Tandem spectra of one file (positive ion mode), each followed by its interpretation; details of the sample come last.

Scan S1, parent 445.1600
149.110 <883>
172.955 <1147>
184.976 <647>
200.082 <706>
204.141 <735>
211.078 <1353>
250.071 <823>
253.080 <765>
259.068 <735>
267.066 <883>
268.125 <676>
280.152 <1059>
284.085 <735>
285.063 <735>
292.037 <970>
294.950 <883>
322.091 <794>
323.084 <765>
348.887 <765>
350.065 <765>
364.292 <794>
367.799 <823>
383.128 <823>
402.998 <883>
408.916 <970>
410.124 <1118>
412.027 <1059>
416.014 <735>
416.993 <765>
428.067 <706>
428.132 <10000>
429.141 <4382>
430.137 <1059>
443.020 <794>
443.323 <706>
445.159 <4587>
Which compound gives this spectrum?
Neutral losses: NH3 to 428.132, H2O + NH3 to 410.124. Tentative formulas, best first: C20H24F3N2O6+ 0.22. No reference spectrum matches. RT 350 s.

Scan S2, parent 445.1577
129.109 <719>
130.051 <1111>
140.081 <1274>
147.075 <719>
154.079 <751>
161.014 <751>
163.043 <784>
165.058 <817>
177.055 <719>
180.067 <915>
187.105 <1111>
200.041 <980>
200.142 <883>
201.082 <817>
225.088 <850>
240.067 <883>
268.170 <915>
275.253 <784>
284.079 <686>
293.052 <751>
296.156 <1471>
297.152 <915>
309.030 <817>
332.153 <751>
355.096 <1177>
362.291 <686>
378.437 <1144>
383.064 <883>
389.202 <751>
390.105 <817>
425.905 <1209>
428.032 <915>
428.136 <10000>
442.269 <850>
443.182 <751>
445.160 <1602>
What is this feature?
No confident formula. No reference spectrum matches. RT 148 s.

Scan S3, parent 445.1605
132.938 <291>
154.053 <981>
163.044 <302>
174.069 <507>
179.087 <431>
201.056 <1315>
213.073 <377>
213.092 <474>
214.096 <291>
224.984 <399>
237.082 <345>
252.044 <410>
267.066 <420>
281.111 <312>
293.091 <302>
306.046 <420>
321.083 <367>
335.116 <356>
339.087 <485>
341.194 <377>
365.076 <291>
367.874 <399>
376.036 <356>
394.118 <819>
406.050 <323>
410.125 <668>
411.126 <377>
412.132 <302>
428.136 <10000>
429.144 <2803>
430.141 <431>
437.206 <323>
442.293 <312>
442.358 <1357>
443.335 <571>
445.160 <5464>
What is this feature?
Neutral losses: NH3 to 428.136. Tentative formulas, best first: C14H29N4O10S+ 0.09. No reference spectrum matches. RT 302 s.

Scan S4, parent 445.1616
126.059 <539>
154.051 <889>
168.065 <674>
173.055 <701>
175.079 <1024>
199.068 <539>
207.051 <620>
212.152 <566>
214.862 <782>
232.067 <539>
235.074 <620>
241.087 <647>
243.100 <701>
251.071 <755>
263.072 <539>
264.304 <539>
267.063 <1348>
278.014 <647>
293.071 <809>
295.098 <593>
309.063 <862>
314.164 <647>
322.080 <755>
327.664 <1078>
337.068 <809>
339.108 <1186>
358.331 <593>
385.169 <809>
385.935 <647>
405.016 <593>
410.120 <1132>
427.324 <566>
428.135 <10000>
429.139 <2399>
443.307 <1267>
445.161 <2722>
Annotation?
Neutral losses: NH3 to 428.135. Tentative formulas, best first: C20H24F3N2O6+ 0.20; C23H26FN2O4S+ 0.17. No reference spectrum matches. RT 373 s.

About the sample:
Species: Homo sapiens
Instrument: impact
Preparation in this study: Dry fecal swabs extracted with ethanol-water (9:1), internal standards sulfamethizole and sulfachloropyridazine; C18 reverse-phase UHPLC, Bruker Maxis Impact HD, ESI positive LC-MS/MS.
Clinical group: healthy
Material: feces
Extract: ethanol-water (9:1)
Method: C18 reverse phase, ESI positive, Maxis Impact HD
Time: day 24
Title: Malawi Legume Study
Accession: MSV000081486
